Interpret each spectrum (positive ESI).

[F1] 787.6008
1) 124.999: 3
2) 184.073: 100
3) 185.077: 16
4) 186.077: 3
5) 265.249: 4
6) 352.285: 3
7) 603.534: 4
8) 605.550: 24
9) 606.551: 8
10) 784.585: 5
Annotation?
The ion is C44H85NO8P+. Class: Glycerophospholipids. The selected precursor is its M+1 isotope peak. Confidence 0.96. RT 710 s.

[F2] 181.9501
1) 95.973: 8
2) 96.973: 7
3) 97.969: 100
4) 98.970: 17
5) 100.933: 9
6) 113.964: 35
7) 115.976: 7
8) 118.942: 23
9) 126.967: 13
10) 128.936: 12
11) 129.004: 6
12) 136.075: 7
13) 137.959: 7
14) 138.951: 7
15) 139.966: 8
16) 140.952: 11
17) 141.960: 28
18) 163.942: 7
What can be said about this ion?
Likely inorganic or metal-containing ion. Confidence 0.80. RT 992 s.

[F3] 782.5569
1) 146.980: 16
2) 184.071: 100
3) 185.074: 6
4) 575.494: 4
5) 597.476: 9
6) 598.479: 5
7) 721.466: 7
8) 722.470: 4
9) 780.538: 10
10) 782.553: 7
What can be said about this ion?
Ion formula probably C44H79NO8P+. The selected precursor is its M+2 isotope peak. RT 732 s.

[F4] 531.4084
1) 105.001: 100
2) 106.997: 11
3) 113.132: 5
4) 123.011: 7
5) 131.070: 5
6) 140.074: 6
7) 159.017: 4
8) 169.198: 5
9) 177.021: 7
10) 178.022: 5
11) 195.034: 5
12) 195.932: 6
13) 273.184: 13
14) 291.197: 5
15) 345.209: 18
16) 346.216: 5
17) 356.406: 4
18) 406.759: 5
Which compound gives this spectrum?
Ion formula probably C30H59O5S+. Class: Carboxylic acids and derivatives. Confidence 0.54. RT 738 s.
Annotated peaks: m/z 345.209 C18H33O4S+ (C12H26O lost); m/z 273.184 C18H25O2+; m/z 177.021 C6H9O4S+; m/z 131.070 C6H11O3+; m/z 123.011 C3H7O3S+; m/z 113.132 C8H17+; m/z 106.997 C2H3O5+; m/z 105.001 C3H5O2S+
Candidates for C30H58O5S [M+H]+, with the chance of each: Didodecyl 3,3'-sulphinylbispropionate, CCCCCCCCCCCCOC(=O)CC[S+]([O-])CCC(=O)OCCCCCCCCCCCC, p=0.16; none of these, p=0.84

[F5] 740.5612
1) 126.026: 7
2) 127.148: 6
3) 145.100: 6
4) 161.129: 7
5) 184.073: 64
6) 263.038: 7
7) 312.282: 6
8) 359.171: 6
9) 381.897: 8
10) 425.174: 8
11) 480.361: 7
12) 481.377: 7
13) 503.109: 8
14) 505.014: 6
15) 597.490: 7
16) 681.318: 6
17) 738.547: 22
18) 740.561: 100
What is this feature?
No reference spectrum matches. Formula: undetermined. Small ions: 145.100 C11H13+, 127.148 C9H19+. RT 677 s.

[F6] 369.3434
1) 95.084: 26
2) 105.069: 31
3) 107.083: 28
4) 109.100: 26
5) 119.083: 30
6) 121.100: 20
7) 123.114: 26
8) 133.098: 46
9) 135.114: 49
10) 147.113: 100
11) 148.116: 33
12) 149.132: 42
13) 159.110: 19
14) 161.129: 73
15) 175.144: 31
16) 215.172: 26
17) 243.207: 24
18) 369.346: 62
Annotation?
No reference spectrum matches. Formula: undetermined. Small ions: 149.132 C11H17+, 105.069 C8H9+. RT 724 s.

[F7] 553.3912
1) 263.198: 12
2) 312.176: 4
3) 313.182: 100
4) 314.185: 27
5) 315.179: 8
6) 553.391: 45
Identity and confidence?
Ion formula probably C30H58NaO5S+. Confidence 0.67. RT 737 s.
Annotated peaks: m/z 553.391 C30H58NaO5S+ (precursor); m/z 313.182 C17H29O3S+; m/z 263.198 C15H28NaO2+
Candidates for C30H58O5S [M+Na]+, with the chance of each: Didodecyl 3,3'-sulphinylbispropionate, CCCCCCCCCCCCOC(=O)CC[S+]([O-])CCC(=O)OCCCCCCCCCCCC, p=0.35; none of these, p=0.65

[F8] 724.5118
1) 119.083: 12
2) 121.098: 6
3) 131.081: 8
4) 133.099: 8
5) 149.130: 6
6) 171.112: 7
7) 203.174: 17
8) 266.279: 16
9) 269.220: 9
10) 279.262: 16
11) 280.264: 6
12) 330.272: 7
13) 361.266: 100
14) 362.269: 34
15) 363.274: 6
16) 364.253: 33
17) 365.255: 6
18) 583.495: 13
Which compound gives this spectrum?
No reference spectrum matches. Formula: undetermined. Precursor loses C2H8NO4P to 583.495. Small ions: 131.081 C5H11N2O2+. RT 731 s.

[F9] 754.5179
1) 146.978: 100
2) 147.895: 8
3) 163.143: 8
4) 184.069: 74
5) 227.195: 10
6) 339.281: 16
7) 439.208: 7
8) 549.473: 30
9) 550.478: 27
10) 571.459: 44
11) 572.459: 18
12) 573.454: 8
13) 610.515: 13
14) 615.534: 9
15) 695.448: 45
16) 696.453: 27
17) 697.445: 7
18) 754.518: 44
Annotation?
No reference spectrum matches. Formula: undetermined. Small ions: 163.143 C7H19N2O2+. RT 725 s.

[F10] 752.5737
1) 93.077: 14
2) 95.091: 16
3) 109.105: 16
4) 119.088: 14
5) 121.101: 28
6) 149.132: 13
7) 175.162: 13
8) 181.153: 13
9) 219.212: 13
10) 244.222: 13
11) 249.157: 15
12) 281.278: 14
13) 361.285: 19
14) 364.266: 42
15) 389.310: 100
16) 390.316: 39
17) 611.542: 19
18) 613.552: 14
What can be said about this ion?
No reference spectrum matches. Formula: undetermined. Small ions: 149.132 C11H17+, 121.101 C9H13+. RT 763 s.

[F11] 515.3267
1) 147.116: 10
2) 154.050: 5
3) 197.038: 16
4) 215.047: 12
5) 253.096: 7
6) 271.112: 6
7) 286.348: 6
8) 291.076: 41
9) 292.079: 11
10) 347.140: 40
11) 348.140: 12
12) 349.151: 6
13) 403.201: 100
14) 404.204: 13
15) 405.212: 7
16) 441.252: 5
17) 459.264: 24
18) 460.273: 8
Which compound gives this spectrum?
Ion C31H48O4P+, likely [M+H]+ of C31H47O4P; structure open. Confidence 0.85. RT 664 s.
Annotated peaks: m/z 459.264 C27H40O4P+ (C4H8 lost); m/z 403.201 C23H32O4P+ (C8H16 lost); m/z 347.140 C19H24O4P+ (C12H24 lost); m/z 291.076 C15H16O4P+; m/z 271.112 C20H15O+; m/z 215.047 C9H12O4P+; m/z 147.116 C11H15+
Candidates for C31H47O4P [M+H]+, with the chance of each: CC(=O)CP(=O)(Oc1ccc(C(C)(C)C)cc1C(C)(C)C)Oc1ccc(C(C)(C)C)cc1C(C)(C)C (in silico), p=0.06; CC(C)(C)c1cc2c(c(C(C)(C)C)c1)OP(=O)(O)Oc1c(cc(C(C)(C)C)cc1C(C)(C)C)CCC2, p=0.06; none of these, p=0.88

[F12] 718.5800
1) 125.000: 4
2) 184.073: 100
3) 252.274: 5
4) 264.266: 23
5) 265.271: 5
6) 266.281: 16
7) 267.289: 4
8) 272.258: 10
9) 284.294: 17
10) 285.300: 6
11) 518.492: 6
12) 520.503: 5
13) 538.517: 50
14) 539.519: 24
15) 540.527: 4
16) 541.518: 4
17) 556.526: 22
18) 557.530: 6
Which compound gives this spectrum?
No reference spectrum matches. Formula: undetermined. Precursor loses C6H10O5 to 556.526, C6H12O6 to 538.517. RT 676 s.

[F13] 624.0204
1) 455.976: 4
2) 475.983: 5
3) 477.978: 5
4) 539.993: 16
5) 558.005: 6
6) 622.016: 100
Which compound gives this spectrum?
Likely inorganic or metal-containing ion. Confidence 0.80. RT 731 s.

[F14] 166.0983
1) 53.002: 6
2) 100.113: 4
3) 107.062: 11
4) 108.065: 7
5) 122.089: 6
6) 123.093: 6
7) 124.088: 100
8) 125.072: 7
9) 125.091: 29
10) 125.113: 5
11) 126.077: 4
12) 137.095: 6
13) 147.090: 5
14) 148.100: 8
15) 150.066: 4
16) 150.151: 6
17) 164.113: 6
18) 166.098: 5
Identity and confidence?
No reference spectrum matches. Formula: undetermined. Precursor loses C2H2O to 124.088. RT 973 s.

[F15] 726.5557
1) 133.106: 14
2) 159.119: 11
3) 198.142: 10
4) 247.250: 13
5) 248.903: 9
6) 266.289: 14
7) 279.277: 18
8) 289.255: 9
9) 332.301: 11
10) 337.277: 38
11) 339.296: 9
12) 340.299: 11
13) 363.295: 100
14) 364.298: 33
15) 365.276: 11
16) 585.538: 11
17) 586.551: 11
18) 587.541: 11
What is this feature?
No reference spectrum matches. Formula: undetermined. Precursor loses C2H8NO4P to 585.538. RT 751 s.

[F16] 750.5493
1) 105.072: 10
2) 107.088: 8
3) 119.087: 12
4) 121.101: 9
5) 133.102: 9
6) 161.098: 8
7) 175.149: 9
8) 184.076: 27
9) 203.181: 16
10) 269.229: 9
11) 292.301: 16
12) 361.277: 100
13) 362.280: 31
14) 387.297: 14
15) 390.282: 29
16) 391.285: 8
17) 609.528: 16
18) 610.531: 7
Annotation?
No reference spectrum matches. Formula: undetermined. Small ions: 121.101 C9H13+. RT 739 s.

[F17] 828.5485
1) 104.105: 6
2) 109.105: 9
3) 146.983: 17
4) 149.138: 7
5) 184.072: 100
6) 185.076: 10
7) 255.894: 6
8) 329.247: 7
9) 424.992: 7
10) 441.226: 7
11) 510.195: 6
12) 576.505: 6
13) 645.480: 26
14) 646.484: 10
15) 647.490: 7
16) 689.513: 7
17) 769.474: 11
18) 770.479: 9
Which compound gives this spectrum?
Tentatively the lipid PC 40:9 (C48H78NO8P, [M+H]+). Confidence 0.66. RT 719 s.
Annotated peaks: m/z 329.247 C22H33O2+; m/z 184.072 C5H15NO4P+; m/z 146.983 C4H4O4P+

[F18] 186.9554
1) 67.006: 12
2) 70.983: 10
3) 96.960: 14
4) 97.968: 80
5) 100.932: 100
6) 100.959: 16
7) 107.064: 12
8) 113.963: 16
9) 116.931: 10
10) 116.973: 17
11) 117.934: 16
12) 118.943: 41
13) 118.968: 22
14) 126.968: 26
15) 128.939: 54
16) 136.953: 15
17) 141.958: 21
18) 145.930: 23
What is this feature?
Likely inorganic or metal-containing ion. This scan alone may not settle the call. Confidence 0.78. RT 1003 s.

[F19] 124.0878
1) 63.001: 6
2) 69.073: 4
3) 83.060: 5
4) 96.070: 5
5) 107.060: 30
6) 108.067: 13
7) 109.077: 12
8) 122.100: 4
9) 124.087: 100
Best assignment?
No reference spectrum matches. Formula: undetermined. Precursor loses NH3 to 107.060. Small ions: 107.060 C6H7N2+, 83.060 C4H7N2+. RT 974 s.

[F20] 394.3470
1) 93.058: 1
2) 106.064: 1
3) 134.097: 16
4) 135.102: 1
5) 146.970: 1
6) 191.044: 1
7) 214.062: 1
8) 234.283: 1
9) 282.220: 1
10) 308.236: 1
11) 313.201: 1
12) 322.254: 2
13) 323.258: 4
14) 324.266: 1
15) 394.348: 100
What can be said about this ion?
[M+H]+ of C28H43N, probably DODPA, CC(C)(C)CC(C)(C)c1ccc(Nc2ccc(C(C)(C)CC(C)(C)C)cc2)cc1. Confidence 0.78. RT 737 s.
Annotated peaks: m/z 394.348 C28H44N+ (precursor); m/z 324.266 C23H34N+ (C5H10 lost); m/z 323.258 C23H33N+•; m/z 282.220 C20H28N+ (C8H16 lost); m/z 134.097 C9H12N+
Candidates for C28H43N [M+H]+, with the chance of each: DODPA, CC(C)(C)CC(C)(C)c1ccc(Nc2ccc(C(C)(C)CC(C)(C)C)cc2)cc1, p=0.78; none of these, p=0.22

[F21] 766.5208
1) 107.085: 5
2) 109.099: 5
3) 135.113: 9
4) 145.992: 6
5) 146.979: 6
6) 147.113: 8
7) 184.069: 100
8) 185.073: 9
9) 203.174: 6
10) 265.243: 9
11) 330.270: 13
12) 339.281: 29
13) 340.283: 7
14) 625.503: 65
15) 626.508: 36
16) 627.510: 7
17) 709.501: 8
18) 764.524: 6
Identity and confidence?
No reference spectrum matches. Formula: undetermined. Precursor loses C2H8NO4P to 625.503. Small ions: 135.113 C5H15N2O2+, 107.085 C8H11+. RT 724 s.

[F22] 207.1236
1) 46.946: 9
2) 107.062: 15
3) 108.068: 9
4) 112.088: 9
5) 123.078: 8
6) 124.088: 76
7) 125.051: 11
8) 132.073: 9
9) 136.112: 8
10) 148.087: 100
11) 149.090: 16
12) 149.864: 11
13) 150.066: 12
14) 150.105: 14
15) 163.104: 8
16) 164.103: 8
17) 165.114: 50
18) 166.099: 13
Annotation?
Ion formula probably C10H15N4O+. Confidence 0.56. RT 973 s.
Annotated peaks: m/z 165.114 C8H13N4+ (C2H2O lost); m/z 150.066 C7H8N3O+ (C3H7N lost); m/z 148.087 C8H10N3+ (C2H5NO lost); m/z 136.112 C9H14N+ (CHN3O lost)

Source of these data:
Species: Homo sapiens
Instrument: maXis
Method: organic extract, maXis
Material: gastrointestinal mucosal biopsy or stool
Data set: Human dataset
